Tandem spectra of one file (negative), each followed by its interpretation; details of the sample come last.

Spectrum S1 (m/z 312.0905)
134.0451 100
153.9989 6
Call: [M+HCOO]- of C10H13N5O4; best candidate, uncertain: Adenosine, Nc1ncnc2c1ncn2C1OC(CO)C(O)C1O. Another ion of the same compound would help confirm this.

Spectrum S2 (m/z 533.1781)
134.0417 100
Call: Ion formula probably C20H25N10O8-. Another ion of the same compound would help confirm this.

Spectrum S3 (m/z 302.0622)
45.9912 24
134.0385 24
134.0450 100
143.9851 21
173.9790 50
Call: Ion formula probably C10H13ClN5O4-. Another ion of the same compound would help confirm this.

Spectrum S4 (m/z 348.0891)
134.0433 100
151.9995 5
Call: Ion formula probably C12H15N5NaO6-. Another ion of the same compound would help confirm this.

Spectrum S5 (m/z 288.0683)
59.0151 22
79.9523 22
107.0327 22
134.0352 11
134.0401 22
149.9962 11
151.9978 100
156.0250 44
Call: [M+Na-2H]- of C10H13N5O4; best candidate, uncertain: Adenosine, Nc1ncnc2c1ncn2C1OC(CO)C(O)C1O. Another ion of the same compound would help confirm this.
Peak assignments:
- 59.0151 C2H3O2-

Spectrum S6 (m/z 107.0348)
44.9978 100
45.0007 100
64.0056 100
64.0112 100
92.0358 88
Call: Ion formula probably C4H3N4-. May be an in-source fragment. Much of the strong signal is not assigned to this ion.

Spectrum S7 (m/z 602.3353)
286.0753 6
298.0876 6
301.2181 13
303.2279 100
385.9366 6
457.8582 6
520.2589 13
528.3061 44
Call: Ion formula probably C28H54NNaO9P-. Another ion of the same compound would help confirm this.

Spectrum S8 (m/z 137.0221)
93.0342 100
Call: [M-H]- of C7H6O3; best candidate, uncertain: Salicylic acid, O=C(O)c1ccccc1O.
Candidates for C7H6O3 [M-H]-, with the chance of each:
- Salicylic acid, O=C(O)c1ccccc1O: 0.54
- 4-Hydroxybenzoic acid, O=C(O)c1ccc(O)cc1: 0.13
- 5-oxocyclohexa-1,3-diene-1-carboxylic acid, O=C1C=CC=C(C(=O)O)C1: 0.04
- something else: 0.29
Peak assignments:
- 93.0342 C6H5O- (CO2 lost)

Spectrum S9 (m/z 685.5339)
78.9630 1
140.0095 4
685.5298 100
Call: The ion is C38H74N2O6P-.

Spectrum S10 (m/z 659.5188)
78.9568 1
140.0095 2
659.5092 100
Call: Ion formula probably C36H72N2O6P-.

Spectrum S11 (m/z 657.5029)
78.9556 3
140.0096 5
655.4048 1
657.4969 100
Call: Ion formula probably C36H70N2O6P-.

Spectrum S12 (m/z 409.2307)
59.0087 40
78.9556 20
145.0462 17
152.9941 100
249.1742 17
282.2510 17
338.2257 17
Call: Ion formula probably C19H38O7P-. Much of the strong signal is not assigned to this ion.

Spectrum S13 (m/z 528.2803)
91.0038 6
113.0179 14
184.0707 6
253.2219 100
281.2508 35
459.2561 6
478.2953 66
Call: Ion formula probably C24H48ClNO7P-.
Peak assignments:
- 281.2508 C18H33O2-
- 91.0038 C2H3O4-

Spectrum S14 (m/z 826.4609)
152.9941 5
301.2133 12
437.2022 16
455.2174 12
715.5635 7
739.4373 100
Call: Probably PS 40:10, C46H70NO10P, as [M-H]-.

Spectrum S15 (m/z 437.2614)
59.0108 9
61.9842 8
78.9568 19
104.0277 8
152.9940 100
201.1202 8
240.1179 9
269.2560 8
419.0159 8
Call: Tentatively the lipid LPA 18:0 (C21H43O7P, [M-H]-). Much of the strong signal is not assigned to this ion.

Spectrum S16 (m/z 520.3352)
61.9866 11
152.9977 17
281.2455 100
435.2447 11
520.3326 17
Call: Ion formula probably C26H51NO7P-. Another ion of the same compound would help confirm this. Much of the strong signal is not assigned to this ion.

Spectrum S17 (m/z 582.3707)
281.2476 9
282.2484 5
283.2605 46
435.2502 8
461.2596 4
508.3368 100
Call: The ion is C28H57NO9P-.

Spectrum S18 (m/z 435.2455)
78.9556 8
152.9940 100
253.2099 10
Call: Ion formula probably C21H40O7P-. Much of the strong signal is not assigned to this ion.

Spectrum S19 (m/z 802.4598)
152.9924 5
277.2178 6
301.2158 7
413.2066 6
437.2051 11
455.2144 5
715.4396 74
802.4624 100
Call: Probably PS 36:5, C42H72NO10P, as [M+Na-2H]-. Another ion of the same compound would help confirm this.
